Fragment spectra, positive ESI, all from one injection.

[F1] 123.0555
78.0340   0.01
80.0495   0.22 "C5H6N+ (HNCO lost)"
95.0491   0.01
96.0445   0.07 "C5H6NO+ (HCN lost)"
97.0077   0.01
99.0032   0.02
106.0289   0.01 "C6H4NO+ (NH3 lost)"
113.0190   0.01
123.0554   1.00 "C6H7N2O+ (precursor)"
Assignment: [M+H]+ of C6H6N2O, probably Nicotinamide, NC(=O)c1cccnc1. Likely class: Pyridines and derivatives. (p = 0.70). tR 1.3 min. CE 40.
Structure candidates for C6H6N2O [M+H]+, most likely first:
- Nicotinamide, NC(=O)c1cccnc1: 0.70
- not listed: 0.30

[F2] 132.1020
55.9347   0.02
69.0700   0.16 "C5H9+ (CH5NO2 lost)"
86.0965   1.00 "C5H12N+ (CH2O2 lost)"
90.0551   0.01
90.9033   0.01
132.1019   0.01 "C6H14NO2+ (precursor)"
Assignment: [M+H]+ of C6H13NO2; a weak lead is Isoleucine, CCC(C)C(N)C(=O)O or something close to it. Likely class: Carboxylic acids and derivatives. (p = 0.53). tR 1.3 min. CE 40.
Structure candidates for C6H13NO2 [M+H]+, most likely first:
- Isoleucine, CCC(C)C(N)C(=O)O: 0.53
- Leucine, CC(C)CC(N)C(=O)O: 0.09
- Norleucine, CCCCC(N)C(=O)O: 0.03
- not listed: 0.35

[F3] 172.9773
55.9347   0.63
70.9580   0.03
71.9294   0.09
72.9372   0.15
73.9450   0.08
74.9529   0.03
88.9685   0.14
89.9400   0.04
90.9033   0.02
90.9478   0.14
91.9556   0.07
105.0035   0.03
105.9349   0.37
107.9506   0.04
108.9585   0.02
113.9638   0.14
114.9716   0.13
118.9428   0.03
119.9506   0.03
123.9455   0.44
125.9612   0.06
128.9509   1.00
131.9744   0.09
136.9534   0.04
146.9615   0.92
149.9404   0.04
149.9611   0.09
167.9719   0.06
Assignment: Likely inorganic or metal-containing ion. (p = 0.80). tR 1.3 min. CE 40.

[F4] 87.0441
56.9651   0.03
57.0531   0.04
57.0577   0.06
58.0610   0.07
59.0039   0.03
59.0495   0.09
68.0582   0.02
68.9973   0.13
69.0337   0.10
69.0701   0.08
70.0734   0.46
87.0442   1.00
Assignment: Tentative composition C4H7O2+. A better scan would help confirm this. tR 1.3 min. CE 40.

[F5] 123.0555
78.0340   0.01
80.0496   0.22 "C5H6N+ (HNCO lost)"
95.0493   0.01
96.0445   0.07 "C5H6NO+ (HCN lost)"
97.0076   0.01
99.0035   0.02
106.0290   0.02 "C6H4NO+ (NH3 lost)"
113.0191   0.01
123.0555   1.00 "C6H7N2O+ (precursor)"
Assignment: [M+H]+ of C6H6N2O, probably Nicotinamide, NC(=O)c1cccnc1. (p = 0.70). tR 1.3 min. CE 40.
Structure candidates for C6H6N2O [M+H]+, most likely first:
- Nicotinamide, NC(=O)c1cccnc1: 0.70
- not listed: 0.30

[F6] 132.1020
55.9347   0.01
69.0701   0.06 "C5H9+ (CH5NO2 lost)"
86.0966   1.00 "C5H12N+ (CH2O2 lost)"
132.1021   0.02 "C6H14NO2+ (precursor)"
Assignment: [M+H]+ of C6H13NO2; a weak lead is Isoleucine, CCC(C)C(N)C(=O)O or something close to it. Likely class: Carboxylic acids and derivatives. (p = 0.53). tR 1.3 min. CE 40.
Structure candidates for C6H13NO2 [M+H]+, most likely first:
- Isoleucine, CCC(C)C(N)C(=O)O: 0.53
- Leucine, CC(C)CC(N)C(=O)O: 0.09
- Norleucine, CCCCC(N)C(=O)O: 0.03
- not listed: 0.35

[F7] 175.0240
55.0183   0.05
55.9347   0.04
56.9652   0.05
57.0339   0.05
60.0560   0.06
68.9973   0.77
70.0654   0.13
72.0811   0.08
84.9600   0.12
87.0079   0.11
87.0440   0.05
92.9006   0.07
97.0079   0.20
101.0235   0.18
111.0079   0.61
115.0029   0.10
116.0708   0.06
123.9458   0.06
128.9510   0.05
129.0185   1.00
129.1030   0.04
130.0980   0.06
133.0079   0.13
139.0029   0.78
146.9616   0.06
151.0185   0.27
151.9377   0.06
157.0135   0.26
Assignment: Mass differences fit H2O to 157.0135, 2 H2O to 139.0029, CH2O2 to 129.0185, CH2O2 + H2O to 111.0079. tR 1.3 min. CE 40.

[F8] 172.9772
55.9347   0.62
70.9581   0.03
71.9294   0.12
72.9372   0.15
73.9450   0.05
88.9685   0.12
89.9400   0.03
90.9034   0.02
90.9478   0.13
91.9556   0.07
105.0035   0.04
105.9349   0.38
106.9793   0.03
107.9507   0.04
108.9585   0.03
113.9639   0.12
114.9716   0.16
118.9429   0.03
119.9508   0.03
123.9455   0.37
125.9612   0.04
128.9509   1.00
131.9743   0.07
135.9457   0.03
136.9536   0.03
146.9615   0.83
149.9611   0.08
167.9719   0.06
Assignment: Likely inorganic or metal-containing ion. (p = 0.80). tR 1.4 min. CE 40.

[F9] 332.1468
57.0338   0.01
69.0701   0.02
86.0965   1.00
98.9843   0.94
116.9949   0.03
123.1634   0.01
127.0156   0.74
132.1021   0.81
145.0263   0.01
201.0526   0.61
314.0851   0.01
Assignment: Formula candidates: C11H27NO8P+ (score 0.51, explains 93%); C16H23NNaO5+ (score 0.10, explains 96%). Top candidate: [M+H]+ of C11H26NO8P. If C11H27NO8P+: assigned ions: 201.0526 C5H14O6P+, 132.1021 C6H14NO2+, 127.0156 C2H8O4P+, 98.9843 H4O4P+, 86.0965 C5H12N+. tR 1.4 min. CE 40.

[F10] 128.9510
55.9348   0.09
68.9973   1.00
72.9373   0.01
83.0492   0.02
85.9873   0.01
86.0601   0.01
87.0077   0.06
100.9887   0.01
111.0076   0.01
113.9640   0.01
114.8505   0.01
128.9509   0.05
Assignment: Likely inorganic or metal-containing ion. A better scan would help confirm this. (p = 0.78) The spectrum may be mixed. tR 1.4 min. CE 40.

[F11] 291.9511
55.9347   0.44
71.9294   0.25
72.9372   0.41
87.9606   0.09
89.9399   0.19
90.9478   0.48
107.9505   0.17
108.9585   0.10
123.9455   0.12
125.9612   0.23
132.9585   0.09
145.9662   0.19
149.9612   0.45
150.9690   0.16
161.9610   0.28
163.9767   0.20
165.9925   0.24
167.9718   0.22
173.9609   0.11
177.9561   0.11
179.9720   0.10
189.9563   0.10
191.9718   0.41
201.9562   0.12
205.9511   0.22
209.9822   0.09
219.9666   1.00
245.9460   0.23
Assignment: Likely inorganic or metal-containing ion. (p = 0.80). tR 1.4 min. CE 40.

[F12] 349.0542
97.0285   0.09 "C5H5O2+"
110.0351   0.01
137.0460   1.00 "C5H5N4O+"
Assignment: [M+H]+ of C10H13N4O8P, probably Inosine-5'-monophosphate, O=c1nc[nH]c2c1ncn2C1OC(COP(=O)(O)O)C(O)C1O. (p = 0.88). tR 1.4 min. CE 40.
Structure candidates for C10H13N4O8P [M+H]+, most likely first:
- Inosine-5'-monophosphate, O=c1nc[nH]c2c1ncn2C1OC(COP(=O)(O)O)C(O)C1O: 0.88
- not listed: 0.12

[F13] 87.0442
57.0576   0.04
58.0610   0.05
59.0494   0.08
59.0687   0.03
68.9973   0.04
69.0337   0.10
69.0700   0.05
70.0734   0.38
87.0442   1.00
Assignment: Tentative composition C4H7O2+. A better scan would help confirm this. The spectrum may be mixed. tR 1.4 min. CE 40.

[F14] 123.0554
80.0496   0.25 "C5H6N+ (HNCO lost)"
95.0493   0.01
96.0445   0.08 "C5H6NO+ (HCN lost)"
97.0077   0.01
99.0034   0.03
106.0288   0.02 "C6H4NO+ (NH3 lost)"
111.0234   0.01
113.0191   0.01
123.0554   1.00 "C6H7N2O+ (precursor)"
Assignment: [M+H]+ of C6H6N2O, probably Nicotinamide, NC(=O)c1cccnc1. Likely class: Pyridines and derivatives. (p = 0.71). tR 1.4 min. CE 40.
Structure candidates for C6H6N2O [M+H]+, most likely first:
- Nicotinamide, NC(=O)c1cccnc1: 0.71
- not listed: 0.29

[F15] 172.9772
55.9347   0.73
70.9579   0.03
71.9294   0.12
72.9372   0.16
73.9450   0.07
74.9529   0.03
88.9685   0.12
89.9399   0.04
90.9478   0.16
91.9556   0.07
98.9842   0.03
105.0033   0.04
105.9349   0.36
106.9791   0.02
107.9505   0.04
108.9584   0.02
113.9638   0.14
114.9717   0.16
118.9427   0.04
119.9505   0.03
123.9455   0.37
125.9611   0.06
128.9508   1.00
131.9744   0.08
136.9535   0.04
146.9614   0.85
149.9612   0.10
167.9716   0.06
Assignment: Likely inorganic or metal-containing ion. (p = 0.80). tR 1.4 min. CE 40.

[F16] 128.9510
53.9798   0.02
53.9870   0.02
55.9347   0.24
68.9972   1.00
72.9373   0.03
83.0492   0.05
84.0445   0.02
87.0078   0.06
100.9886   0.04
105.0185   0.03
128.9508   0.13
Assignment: Likely inorganic or metal-containing ion. A better scan would help confirm this. (p = 0.78). tR 1.4 min. CE 40.

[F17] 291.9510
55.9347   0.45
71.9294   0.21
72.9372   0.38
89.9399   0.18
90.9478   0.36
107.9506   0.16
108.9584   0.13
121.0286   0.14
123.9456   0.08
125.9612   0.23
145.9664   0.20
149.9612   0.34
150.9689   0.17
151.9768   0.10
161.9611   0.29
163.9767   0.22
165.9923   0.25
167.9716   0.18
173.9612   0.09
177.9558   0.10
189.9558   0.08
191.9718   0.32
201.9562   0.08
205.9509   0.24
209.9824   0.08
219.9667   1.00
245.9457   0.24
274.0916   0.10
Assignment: Likely inorganic or metal-containing ion. (p = 0.80). tR 1.4 min. CE 40.

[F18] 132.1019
69.0701   0.04 "C5H9+ (CH5NO2 lost)"
86.0965   1.00 "C5H12N+ (CH2O2 lost)"
132.1020   0.02 "C6H14NO2+ (precursor)"
Assignment: [M+H]+ of C6H13NO2; a weak lead is Isoleucine, CCC(C)C(N)C(=O)O or something close to it. (p = 0.53). tR 1.5 min. CE 40.
Structure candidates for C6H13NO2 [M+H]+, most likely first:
- Isoleucine, CCC(C)C(N)C(=O)O: 0.53
- Leucine, CC(C)CC(N)C(=O)O: 0.09
- Norleucine, CCCCC(N)C(=O)O: 0.03
- not listed: 0.35

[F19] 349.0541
97.0286   0.09 "C5H5O2+"
110.0350   0.01
137.0460   1.00 "C5H5N4O+"
Assignment: [M+H]+ of C10H13N4O8P, probably Inosine-5'-monophosphate, O=c1nc[nH]c2c1ncn2C1OC(COP(=O)(O)O)C(O)C1O. (p = 0.88). tR 1.5 min. CE 40.
Structure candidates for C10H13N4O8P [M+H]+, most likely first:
- Inosine-5'-monophosphate, O=c1nc[nH]c2c1ncn2C1OC(COP(=O)(O)O)C(O)C1O: 0.88
- not listed: 0.12

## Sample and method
Source: Mus musculus
Acquired on: Thermo Q Exactive HF hybrid Orbitrap
Study design: Metabolomics of mouse brown adipose tissue after two days of cold exposure compared with room-temperature controls. The design asks how acute cold changes the brown fat metabolome in wild-type mice.
Time: 2 days
Genotype: wild type
Treatment: cold exposure 4 C
Material: brown adipose tissue
Method: positive mode, BEH C18
Dataset: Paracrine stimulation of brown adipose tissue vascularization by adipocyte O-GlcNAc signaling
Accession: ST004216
